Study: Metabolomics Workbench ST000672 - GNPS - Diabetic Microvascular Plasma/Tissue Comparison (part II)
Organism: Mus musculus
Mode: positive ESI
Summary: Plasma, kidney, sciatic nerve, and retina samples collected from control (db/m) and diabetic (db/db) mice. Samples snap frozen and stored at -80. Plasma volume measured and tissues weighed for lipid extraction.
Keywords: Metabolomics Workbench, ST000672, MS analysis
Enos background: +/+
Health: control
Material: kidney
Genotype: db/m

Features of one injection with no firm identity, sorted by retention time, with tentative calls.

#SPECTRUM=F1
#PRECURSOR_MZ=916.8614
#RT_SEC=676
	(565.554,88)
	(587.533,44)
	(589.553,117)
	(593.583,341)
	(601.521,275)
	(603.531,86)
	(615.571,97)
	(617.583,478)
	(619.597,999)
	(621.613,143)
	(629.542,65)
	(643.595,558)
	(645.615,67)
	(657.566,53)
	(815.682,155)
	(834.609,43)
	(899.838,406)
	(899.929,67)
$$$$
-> Ion formula probably C59H114NO5+.
Annotated peaks: 565.554 C37H73O3+; 589.553 C39H73O3+; 593.583 C39H77O3+; 603.531 C39H71O4+; 615.571 C41H75O3+; 617.583 C41H77O3+; 619.597 C41H79O3+; 621.613 C41H81O3+; 645.615 C43H81O3+; 899.838 C59H111O5+

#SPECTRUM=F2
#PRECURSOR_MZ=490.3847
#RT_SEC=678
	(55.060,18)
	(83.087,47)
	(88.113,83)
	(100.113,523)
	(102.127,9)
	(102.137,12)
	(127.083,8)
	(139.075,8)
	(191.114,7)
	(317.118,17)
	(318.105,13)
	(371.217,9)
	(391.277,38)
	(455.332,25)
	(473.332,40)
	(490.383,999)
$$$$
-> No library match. Candidate ion formulas, none certain: C30H52NO4+ 0.44. By mass alone: 100.113 C6H14N+, 88.113 C5H14N+.

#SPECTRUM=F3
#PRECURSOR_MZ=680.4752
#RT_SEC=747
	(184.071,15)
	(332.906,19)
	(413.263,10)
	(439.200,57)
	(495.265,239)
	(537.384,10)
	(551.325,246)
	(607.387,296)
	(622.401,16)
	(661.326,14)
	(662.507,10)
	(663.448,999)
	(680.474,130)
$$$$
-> Likely Tris(2,4-di-tert-butylphenyl)phosphate, CC(C)(C)c1ccc(OP(=O)(Oc2ccc(C(C)(C)C)cc2C(C)(C)C)Oc2ccc(C(C)(C)C)cc2C(C)(C)C)c(C(C)(C)C)c1 or a close isomer (C42H63O4P, [M+NH4]+). (p = 0.78).
Annotated peaks: 439.200 C26H32O4P+; 495.265 C30H40O4P+; 551.325 C34H48O4P+; 607.387 C38H56O4P+; 663.448 C42H64O4P+; 680.474 precursor
Chance of each structure for C42H63O4P [M+NH4]+: 0.36 Tris(2,4-di-tert-butylphenyl)phosphate, CC(C)(C)c1ccc(OP(=O)(Oc2ccc(C(C)(C)C)cc2C(C)(C)C)Oc2ccc(C(C)(C)C)cc2C(C)(C)C)c(C(C)(C)C)c1; 0.04 tris(3,5-ditert-butylphenyl) phosphate, CC(C)(C)c1cc(OP(=O)(Oc2cc(C(C)(C)C)cc(C(C)(C)C)c2)Oc2cc(C(C)(C)C)cc(C(C)(C)C)c2)cc(C(C)(C)C)c1; 0.60 something else

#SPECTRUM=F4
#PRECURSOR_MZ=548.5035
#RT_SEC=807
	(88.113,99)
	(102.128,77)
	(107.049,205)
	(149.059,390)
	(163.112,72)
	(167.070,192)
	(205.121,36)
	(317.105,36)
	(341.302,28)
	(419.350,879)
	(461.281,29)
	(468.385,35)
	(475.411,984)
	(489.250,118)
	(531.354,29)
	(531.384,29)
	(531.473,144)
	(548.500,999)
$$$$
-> Likely Irganox 1076, CCCCCCCCCCCCCCCCCCOC(=O)CCc1cc(C(C)(C)C)c(O)c(C(C)(C)C)c1 or a close isomer (C35H62O3, [M+NH4]+). Class: Fatty Acyls. (p = 0.89).
Annotated peaks: 107.049 C7H7O+; 149.059 C9H9O2+; 163.112 C11H15O+; 167.070 C9H11O3+; 419.350 C27H47O3+; 475.411 C31H55O3+; 531.473 C35H63O3+; 548.500 precursor
Chance of each structure for C35H62O3 [M+NH4]+: 0.40 Irganox 1076, CCCCCCCCCCCCCCCCCCOC(=O)CCc1cc(C(C)(C)C)c(O)c(C(C)(C)C)c1; 0.60 something else

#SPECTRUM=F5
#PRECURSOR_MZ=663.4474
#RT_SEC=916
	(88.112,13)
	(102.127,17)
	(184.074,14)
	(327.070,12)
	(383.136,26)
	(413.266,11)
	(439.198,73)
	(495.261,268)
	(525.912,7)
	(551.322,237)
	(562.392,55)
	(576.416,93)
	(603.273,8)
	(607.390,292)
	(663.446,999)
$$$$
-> Tentatively Tris(2,4-di-tert-butylphenyl)phosphate, CC(C)(C)c1ccc(OP(=O)(Oc2ccc(C(C)(C)C)cc2C(C)(C)C)Oc2ccc(C(C)(C)C)cc2C(C)(C)C)c(C(C)(C)C)c1 or a related isomer (C42H63O4P, [M+H]+). Class: Organic phosphoric acids and derivatives. This scan alone may not settle the call. (p = 0.66).
Annotated peaks: 439.198 C26H32O4P+; 495.261 C30H40O4P+; 607.390 C38H56O4P+; 663.446 precursor
Chance of each structure for C42H63O4P [M+H]+: 0.35 Tris(2,4-di-tert-butylphenyl)phosphate, CC(C)(C)c1ccc(OP(=O)(Oc2ccc(C(C)(C)C)cc2C(C)(C)C)Oc2ccc(C(C)(C)C)cc2C(C)(C)C)c(C(C)(C)C)c1; 0.07 tris(3,5-ditert-butylphenyl) phosphate, CC(C)(C)c1cc(OP(=O)(Oc2cc(C(C)(C)C)cc(C(C)(C)C)c2)Oc2cc(C(C)(C)C)cc(C(C)(C)C)c2)cc(C(C)(C)C)c1; 0.05 tris(2,5-ditert-butylphenyl) phosphate, CC(C)(C)c1ccc(C(C)(C)C)c(OP(=O)(Oc2cc(C(C)(C)C)ccc2C(C)(C)C)Oc2cc(C(C)(C)C)ccc2C(C)(C)C)c1; 0.05 tris(3,4-ditert-butylphenyl) phosphate, CC(C)(C)c1ccc(OP(=O)(Oc2ccc(C(C)(C)C)c(C(C)(C)C)c2)Oc2ccc(C(C)(C)C)c(C(C)(C)C)c2)cc1C(C)(C)C; 0.04 tris(2,3-ditert-butylphenyl) phosphate, CC(C)(C)c1cccc(OP(=O)(Oc2cccc(C(C)(C)C)c2C(C)(C)C)Oc2cccc(C(C)(C)C)c2C(C)(C)C)c1C(C)(C)C; 0.44 something else

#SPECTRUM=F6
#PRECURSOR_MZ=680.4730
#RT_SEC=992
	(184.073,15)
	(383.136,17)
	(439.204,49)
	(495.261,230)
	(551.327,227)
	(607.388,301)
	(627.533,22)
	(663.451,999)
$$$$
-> Likely Tris(2,4-di-tert-butylphenyl)phosphate, CC(C)(C)c1ccc(OP(=O)(Oc2ccc(C(C)(C)C)cc2C(C)(C)C)Oc2ccc(C(C)(C)C)cc2C(C)(C)C)c(C(C)(C)C)c1 or a close isomer (C42H63O4P, [M+NH4]+). (p = 0.78).
Annotated peaks: 439.204 C26H32O4P+; 495.261 C30H40O4P+; 551.327 C34H48O4P+; 607.388 C38H56O4P+; 663.451 C42H64O4P+
Chance of each structure for C42H63O4P [M+NH4]+: 0.36 Tris(2,4-di-tert-butylphenyl)phosphate, CC(C)(C)c1ccc(OP(=O)(Oc2ccc(C(C)(C)C)cc2C(C)(C)C)Oc2ccc(C(C)(C)C)cc2C(C)(C)C)c(C(C)(C)C)c1; 0.04 tris(3,5-ditert-butylphenyl) phosphate, CC(C)(C)c1cc(OP(=O)(Oc2cc(C(C)(C)C)cc(C(C)(C)C)c2)Oc2cc(C(C)(C)C)cc(C(C)(C)C)c2)cc(C(C)(C)C)c1; 0.60 something else

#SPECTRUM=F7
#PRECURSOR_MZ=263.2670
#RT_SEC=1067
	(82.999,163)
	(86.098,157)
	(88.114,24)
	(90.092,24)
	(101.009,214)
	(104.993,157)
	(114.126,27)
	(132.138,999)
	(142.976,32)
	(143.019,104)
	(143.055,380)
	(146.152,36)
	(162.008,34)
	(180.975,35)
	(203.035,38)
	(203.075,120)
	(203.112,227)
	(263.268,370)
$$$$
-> Ion formula probably C14H35N2O2+. Another ion of the same compound would help confirm this.

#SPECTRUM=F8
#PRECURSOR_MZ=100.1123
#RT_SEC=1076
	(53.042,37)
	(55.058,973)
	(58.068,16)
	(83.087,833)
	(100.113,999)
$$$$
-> Ion formula C6H14N+; adduct and structure open.

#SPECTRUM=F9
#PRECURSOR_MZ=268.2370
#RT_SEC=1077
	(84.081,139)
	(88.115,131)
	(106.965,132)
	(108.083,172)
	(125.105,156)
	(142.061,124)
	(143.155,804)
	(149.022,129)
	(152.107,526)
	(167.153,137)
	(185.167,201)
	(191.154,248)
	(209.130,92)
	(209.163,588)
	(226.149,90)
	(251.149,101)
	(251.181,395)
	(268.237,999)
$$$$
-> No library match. Candidate ion formulas, none certain: C15H30N3O+ 0.17. By mass alone: 143.155 C8H19N2+, 84.081 C5H10N+. Possible markers: 84.081 (lysine or pipecolate immonium).

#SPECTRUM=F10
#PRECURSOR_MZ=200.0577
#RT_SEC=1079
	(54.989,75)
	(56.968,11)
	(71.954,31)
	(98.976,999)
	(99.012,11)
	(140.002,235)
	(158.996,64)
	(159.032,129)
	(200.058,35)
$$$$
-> Probably not a sample metabolite as such: calcium adduct ion, CaC7H14NO3+. (p = 0.58)

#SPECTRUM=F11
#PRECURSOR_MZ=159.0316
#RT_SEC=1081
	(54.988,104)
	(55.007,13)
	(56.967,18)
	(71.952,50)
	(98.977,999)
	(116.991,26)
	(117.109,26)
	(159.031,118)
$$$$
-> Reads as inorganic or metal-containing ion. (p = 0.80)

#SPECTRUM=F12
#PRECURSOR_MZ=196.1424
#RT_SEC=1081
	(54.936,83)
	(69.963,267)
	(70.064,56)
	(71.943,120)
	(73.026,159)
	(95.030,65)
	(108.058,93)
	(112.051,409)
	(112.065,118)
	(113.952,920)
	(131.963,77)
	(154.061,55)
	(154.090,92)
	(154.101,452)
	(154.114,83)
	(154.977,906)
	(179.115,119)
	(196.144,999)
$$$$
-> Ion formula probably C10H18N3O+. Another ion of the same compound would help confirm this. Much of the strong signal is not assigned to this ion.

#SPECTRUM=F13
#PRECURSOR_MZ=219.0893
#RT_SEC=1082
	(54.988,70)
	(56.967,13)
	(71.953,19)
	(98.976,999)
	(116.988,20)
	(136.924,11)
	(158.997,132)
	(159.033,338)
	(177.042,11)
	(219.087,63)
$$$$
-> Reads as metal adduct ion. (p = 0.71)

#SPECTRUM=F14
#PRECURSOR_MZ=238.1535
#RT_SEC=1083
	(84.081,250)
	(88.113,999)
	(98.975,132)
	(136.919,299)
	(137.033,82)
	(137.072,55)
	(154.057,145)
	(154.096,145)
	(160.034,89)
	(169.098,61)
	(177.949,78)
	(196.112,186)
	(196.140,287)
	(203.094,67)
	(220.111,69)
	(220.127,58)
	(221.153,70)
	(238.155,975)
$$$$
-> Ion formula probably C12H20N3O2+. Another ion of the same compound would help confirm this. (p = 0.57).
Annotated peaks: 84.081 C5H10N+; 88.113 C5H14N+; 137.033 C6H5N2O2+; 137.072 C7H9N2O+; 169.098 C8H13N2O2+; 238.155 precursor

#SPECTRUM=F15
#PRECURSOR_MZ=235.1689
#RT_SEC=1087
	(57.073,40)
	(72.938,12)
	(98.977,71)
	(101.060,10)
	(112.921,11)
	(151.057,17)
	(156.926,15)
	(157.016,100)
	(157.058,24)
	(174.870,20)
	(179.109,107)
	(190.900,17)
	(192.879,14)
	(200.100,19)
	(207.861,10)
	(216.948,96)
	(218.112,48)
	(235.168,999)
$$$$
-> Ion formula probably C15H23O2+. This scan alone may not settle the call.
